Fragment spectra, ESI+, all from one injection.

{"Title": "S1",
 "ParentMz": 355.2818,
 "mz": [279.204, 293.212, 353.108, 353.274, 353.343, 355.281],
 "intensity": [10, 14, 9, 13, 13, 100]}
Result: Best ion formula, uncertain: C21H39O4+. Eluted at 9.4 min.

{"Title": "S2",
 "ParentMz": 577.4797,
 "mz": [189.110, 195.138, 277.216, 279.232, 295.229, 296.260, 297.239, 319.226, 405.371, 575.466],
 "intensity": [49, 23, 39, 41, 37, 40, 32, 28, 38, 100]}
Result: Best ion formula, uncertain: C36H65O5+. A better scan would help confirm this. Eluted at 9.4 min.

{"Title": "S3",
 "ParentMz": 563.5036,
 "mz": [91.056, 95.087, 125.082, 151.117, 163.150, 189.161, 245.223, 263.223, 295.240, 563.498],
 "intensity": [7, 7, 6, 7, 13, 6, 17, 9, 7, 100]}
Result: Small ions: 163.150 C12H19+, 95.087 C7H11+. No formula scored well. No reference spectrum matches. Eluted at 9.5 min.

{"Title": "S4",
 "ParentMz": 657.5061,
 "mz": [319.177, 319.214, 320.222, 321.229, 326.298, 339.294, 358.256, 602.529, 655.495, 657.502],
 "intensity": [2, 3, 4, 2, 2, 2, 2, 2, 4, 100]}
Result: Best ion formula, uncertain: C39H70NaO6+. Another ion of the same compound would help confirm this. Eluted at 9.6 min.

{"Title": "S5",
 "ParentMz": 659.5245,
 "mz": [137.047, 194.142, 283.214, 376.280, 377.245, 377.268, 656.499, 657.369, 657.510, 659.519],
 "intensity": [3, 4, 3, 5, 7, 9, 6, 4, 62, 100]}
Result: Best ion formula, uncertain: C39H72NaO6+. A better scan would help confirm this. Eluted at 9.8 min.

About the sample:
Sample origin: Homo sapiens
Mass spectrometer: maXis
Extract: 80% methanol
Method: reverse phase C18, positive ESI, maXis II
Material: skin swab
Treatment: decomposition of donor body outdoors
Clinical group: deceased
Title: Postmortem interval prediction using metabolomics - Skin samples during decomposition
